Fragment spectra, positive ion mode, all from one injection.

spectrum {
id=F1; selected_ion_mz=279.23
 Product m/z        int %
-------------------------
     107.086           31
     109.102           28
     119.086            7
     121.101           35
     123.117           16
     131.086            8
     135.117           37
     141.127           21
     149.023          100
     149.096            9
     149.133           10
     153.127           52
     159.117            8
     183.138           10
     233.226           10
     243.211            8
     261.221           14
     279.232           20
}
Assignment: Low-mass fragments fit 153.127 C10H17O+, 149.133 C11H17+, 149.096 C10H13O+, 141.127 C9H17O+, 135.117 C10H15+, 121.101 C9H13+, 119.086 C9H11+. RT 6.6 min.

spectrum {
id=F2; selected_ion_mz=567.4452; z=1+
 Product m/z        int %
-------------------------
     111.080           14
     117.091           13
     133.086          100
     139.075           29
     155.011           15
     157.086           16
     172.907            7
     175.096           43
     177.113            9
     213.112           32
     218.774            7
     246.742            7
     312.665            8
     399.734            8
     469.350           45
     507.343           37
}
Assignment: Low-mass fragments fit 157.086 C8H13O3+, 133.086 C6H13O3+, 117.091 C6H13O2+, 111.080 C7H11O+. Often a marker: 133.086 (polyethylene glycol unit); isomers are possible. RT 6.6 min.

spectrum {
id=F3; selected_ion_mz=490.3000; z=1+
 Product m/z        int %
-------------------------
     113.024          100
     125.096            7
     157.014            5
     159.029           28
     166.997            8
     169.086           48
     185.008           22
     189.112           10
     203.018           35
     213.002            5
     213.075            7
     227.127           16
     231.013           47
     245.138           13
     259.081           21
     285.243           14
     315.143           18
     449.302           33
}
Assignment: Low-mass fragments fit 125.096 C8H13O+, 113.024 C5H5O3+. RT 6.6 min.

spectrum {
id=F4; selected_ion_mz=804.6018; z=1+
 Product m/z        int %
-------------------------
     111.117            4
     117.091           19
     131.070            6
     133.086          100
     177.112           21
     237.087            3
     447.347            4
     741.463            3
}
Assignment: Low-mass fragments fit 133.086 C6H13O3+, 131.070 C6H11O3+, 117.091 C6H13O2+. Often a marker: 133.086 (polyethylene glycol unit); isomers are possible. RT 6.5 min.

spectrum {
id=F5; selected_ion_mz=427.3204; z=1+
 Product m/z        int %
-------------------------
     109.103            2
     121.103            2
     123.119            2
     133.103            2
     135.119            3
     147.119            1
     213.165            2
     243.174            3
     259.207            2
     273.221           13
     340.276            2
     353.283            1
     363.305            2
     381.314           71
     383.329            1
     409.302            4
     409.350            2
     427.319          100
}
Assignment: Unknown. RT 6.5 min.

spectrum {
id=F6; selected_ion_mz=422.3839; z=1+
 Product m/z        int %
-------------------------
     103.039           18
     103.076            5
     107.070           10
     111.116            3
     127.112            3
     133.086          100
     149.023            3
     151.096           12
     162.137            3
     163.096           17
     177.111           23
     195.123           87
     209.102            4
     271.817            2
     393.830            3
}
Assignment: Low-mass fragments fit 133.086 C6H13O3+, 107.070 C4H11O3+, 103.076 C5H11O2+, 103.039 C4H7O3+. Often a marker: 133.086 (polyethylene glycol unit); isomers are possible. RT 6.5 min.

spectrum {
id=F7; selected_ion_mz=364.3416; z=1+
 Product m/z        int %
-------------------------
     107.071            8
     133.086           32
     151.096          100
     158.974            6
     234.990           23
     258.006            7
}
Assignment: Low-mass fragments fit 133.086 C6H13O3+, 107.071 C4H11O3+. Often a marker: 133.086 (polyethylene glycol unit); isomers are possible. RT 6.5 min.

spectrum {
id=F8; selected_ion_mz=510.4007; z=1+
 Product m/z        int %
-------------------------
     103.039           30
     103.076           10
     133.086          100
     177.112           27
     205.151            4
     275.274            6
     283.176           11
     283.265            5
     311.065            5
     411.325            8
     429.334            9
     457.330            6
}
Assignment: Low-mass fragments fit 133.086 C6H13O3+, 103.076 C5H11O2+, 103.039 C4H7O3+. Often a marker: 133.086 (polyethylene glycol unit); isomers are possible. RT 6.6 min.

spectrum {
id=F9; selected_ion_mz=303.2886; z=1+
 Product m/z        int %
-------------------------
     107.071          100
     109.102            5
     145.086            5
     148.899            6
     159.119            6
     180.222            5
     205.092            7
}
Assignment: Low-mass fragments fit 107.071 C4H11O3+. RT 6.5 min.

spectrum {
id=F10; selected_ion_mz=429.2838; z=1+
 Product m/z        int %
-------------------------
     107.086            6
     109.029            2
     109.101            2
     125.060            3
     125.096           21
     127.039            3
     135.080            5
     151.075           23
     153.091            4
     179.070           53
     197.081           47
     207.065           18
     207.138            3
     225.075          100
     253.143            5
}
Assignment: Low-mass fragments fit 125.096 C8H13O+, 107.086 C8H11+. RT 6.4 min.

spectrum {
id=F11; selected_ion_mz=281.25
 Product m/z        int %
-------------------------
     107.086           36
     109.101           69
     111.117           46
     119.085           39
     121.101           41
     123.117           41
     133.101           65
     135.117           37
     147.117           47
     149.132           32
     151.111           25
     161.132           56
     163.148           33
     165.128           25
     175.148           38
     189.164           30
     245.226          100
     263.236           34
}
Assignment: No confident match or formula. RT 6.6 min.

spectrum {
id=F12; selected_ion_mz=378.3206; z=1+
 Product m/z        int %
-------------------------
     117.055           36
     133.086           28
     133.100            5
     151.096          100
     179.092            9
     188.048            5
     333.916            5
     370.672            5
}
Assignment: Low-mass fragments fit 133.086 C6H13O3+, 117.055 C5H9O3+. Often a marker: 133.086 (polyethylene glycol unit); isomers are possible. RT 6.6 min.

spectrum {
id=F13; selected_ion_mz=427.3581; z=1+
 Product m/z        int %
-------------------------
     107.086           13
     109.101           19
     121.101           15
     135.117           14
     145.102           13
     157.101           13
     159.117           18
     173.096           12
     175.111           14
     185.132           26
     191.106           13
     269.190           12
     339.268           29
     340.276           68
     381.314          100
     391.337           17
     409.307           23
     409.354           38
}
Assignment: Low-mass fragments fit 159.117 C12H15+, 157.101 C12H13+, 145.102 C11H13+, 135.117 C10H15+, 121.101 C9H13+, 109.101 C8H13+, 107.086 C8H11+. RT 6.6 min.

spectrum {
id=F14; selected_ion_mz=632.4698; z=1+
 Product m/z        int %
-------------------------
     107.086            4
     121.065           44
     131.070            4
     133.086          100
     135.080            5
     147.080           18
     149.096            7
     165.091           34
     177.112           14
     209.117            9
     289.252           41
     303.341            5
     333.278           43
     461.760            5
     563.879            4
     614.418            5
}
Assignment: Low-mass fragments fit 149.096 C10H13O+, 133.086 C6H13O3+, 121.065 C8H9O+. Often a marker: 133.086 (polyethylene glycol unit); isomers are possible. RT 6.5 min.

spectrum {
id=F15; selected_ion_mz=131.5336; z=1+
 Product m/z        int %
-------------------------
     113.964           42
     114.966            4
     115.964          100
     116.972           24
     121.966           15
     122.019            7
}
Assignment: Likely inorganic or metal-containing ion. RT 6.7 min.

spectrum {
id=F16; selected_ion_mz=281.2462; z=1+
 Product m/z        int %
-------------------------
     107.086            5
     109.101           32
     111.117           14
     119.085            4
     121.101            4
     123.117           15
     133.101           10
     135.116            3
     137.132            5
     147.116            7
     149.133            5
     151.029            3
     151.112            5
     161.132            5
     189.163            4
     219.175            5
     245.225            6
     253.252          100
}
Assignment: Low-mass fragments fit 137.132 C10H17+, 123.117 C9H15+, 111.117 C8H15+, 109.101 C8H13+, 107.086 C8H11+. RT 6.5 min.

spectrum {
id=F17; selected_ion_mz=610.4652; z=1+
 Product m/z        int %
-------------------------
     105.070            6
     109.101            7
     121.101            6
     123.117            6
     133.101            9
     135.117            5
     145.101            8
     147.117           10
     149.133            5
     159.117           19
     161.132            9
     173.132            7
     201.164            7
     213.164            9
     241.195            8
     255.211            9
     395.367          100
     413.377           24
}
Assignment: Low-mass fragments fit 173.132 C13H17+, 161.132 C12H17+, 159.117 C12H15+, 149.133 C11H17+, 147.117 C11H15+, 145.101 C11H13+, 135.117 C10H15+, 133.101 C10H13+, 123.117 C9H15+, 121.101 C9H13+, 109.101 C8H13+, 105.070 C8H9+. RT 6.6 min.

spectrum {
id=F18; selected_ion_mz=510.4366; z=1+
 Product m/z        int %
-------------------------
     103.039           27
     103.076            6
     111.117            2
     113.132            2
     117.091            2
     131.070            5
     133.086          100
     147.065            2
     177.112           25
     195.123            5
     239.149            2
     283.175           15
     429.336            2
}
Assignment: Low-mass fragments fit 133.086 C6H13O3+, 103.076 C5H11O2+, 103.039 C4H7O3+. Often a marker: 133.086 (polyethylene glycol unit); isomers are possible. RT 6.4 min.

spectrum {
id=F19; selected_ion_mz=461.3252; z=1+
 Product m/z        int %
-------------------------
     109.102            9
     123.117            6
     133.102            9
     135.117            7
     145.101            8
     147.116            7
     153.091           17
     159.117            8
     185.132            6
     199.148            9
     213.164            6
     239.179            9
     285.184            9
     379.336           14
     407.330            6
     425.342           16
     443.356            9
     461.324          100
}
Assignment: Low-mass fragments fit 159.117 C12H15+, 147.116 C11H15+, 145.101 C11H13+, 135.117 C10H15+, 133.102 C10H13+, 123.117 C9H15+, 109.102 C8H13+. RT 6.5 min.

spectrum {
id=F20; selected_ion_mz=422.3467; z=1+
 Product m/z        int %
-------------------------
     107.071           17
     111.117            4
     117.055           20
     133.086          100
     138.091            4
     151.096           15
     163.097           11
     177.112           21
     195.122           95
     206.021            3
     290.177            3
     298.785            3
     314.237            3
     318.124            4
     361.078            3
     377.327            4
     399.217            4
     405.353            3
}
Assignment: Low-mass fragments fit 133.086 C6H13O3+, 117.055 C5H9O3+, 107.071 C4H11O3+. Often a marker: 133.086 (polyethylene glycol unit); isomers are possible. RT 6.5 min.

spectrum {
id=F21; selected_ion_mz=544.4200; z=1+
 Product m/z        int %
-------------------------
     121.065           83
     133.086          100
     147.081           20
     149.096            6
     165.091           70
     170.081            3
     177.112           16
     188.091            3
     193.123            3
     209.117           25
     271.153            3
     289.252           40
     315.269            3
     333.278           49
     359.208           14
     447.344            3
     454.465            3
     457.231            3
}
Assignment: Low-mass fragments fit 149.096 C10H13O+, 133.086 C6H13O3+, 121.065 C8H9O+. Often a marker: 133.086 (polyethylene glycol unit); isomers are possible. RT 6.5 min.

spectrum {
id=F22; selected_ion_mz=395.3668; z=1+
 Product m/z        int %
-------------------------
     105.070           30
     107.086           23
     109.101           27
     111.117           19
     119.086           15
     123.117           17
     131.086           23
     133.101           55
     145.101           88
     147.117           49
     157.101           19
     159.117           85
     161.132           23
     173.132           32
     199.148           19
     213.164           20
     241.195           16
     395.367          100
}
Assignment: Low-mass fragments fit 173.132 C13H17+, 161.132 C12H17+, 159.117 C12H15+, 157.101 C12H13+, 147.117 C11H15+, 145.101 C11H13+, 133.101 C10H13+, 131.086 C10H11+, 123.117 C9H15+, 119.086 C9H11+, 111.117 C8H15+, 109.101 C8H13+, 107.086 C8H11+, 105.070 C8H9+. RT 6.4 min.

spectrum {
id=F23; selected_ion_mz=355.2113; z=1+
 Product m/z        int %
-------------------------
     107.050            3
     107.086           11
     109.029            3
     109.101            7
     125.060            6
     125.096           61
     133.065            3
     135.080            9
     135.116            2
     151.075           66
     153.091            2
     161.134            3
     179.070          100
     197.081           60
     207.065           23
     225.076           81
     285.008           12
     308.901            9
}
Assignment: Low-mass fragments fit 135.080 C9H11O+, 125.096 C8H13O+, 125.060 C7H9O2+, 109.101 C8H13+, 107.086 C8H11+. RT 6.4 min.

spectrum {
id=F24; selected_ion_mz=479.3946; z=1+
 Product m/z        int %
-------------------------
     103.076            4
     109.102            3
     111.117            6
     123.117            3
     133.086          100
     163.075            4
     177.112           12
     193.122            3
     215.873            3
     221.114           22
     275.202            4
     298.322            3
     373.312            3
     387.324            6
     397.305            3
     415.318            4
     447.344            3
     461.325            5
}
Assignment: Low-mass fragments fit 133.086 C6H13O3+, 111.117 C8H15+. Often a marker: 133.086 (polyethylene glycol unit); isomers are possible. RT 6.6 min.

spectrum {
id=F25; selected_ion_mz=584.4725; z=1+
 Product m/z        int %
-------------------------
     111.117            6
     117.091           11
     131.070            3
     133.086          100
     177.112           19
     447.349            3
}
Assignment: Low-mass fragments fit 133.086 C6H13O3+, 117.091 C6H13O2+, 111.117 C8H15+. Often a marker: 133.086 (polyethylene glycol unit); isomers are possible. RT 6.6 min.

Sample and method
Organisms in the study include: Homo sapiens, Felis catus
Instrument: qExactive
Study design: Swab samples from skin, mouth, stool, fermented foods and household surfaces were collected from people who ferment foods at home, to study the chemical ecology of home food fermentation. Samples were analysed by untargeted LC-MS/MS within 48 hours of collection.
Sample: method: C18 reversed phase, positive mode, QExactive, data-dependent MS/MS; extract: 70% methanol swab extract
Dataset: Fermentation Festival Samples GNPS
